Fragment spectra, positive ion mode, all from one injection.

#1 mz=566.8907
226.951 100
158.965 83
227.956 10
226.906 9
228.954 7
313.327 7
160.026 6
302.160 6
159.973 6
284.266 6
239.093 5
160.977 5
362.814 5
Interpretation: Reads as inorganic or metal-containing ion. tR 10.5 min.

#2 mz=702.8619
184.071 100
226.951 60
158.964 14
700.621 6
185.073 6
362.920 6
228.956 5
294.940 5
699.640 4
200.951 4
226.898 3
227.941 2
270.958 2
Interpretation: Reads as salt cluster ion (C7H14O21P2Na9+). This scan alone may not settle the call. tR 10.4 min.

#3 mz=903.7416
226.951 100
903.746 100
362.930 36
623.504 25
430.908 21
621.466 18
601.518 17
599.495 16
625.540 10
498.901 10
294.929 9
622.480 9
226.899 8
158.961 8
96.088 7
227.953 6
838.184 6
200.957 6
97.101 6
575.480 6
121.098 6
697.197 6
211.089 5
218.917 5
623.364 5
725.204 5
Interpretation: Tentative composition C59H99O6+. Some main peaks are unassigned, so the spectrum may be mixed. tR 12.1 min.

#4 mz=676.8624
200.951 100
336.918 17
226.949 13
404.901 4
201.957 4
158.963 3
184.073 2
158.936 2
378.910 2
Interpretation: Reads as inorganic or metal-containing ion. tR 12.3 min.

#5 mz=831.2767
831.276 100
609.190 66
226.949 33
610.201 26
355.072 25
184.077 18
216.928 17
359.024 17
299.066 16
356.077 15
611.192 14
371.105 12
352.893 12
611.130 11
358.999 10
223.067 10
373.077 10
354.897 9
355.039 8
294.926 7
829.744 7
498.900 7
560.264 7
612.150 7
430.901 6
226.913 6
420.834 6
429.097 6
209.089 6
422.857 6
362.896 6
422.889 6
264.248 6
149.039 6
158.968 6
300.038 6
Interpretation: Reads as siloxane background ion. This scan alone may not settle the call. tR 10.0 min.

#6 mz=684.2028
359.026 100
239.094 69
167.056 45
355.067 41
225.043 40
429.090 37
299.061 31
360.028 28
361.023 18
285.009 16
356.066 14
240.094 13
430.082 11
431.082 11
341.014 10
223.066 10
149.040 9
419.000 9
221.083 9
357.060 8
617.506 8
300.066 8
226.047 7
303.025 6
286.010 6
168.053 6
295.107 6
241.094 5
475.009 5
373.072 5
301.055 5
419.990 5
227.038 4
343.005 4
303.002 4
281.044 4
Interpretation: Reads as siloxane background ion. tR 10.2 min.

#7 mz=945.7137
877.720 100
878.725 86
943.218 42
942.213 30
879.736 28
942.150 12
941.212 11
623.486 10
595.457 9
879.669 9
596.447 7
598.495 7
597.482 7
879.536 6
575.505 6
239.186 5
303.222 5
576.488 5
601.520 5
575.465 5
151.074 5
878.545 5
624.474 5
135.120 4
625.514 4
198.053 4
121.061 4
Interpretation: Tentative composition C60H97O8+. Some main peaks are unassigned, so the spectrum may be mixed. tR 11.1 min.

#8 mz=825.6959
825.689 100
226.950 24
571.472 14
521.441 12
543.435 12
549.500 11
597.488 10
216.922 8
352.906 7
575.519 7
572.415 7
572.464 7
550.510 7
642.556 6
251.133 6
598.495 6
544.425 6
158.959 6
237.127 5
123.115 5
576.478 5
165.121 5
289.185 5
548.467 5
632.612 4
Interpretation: Tentative composition C51H94NaO6+. This scan alone may not settle the call. tR 10.7 min.

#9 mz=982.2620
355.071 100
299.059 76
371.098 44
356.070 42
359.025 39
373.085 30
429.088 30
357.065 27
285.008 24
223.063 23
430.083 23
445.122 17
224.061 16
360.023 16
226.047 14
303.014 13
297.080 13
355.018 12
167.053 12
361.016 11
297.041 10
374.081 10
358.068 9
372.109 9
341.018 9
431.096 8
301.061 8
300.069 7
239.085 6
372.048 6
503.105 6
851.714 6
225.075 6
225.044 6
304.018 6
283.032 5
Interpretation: Reads as siloxane background ion. tR 11.5 min.

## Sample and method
Source given for the study: animalia
MS platform: maXis
Preparation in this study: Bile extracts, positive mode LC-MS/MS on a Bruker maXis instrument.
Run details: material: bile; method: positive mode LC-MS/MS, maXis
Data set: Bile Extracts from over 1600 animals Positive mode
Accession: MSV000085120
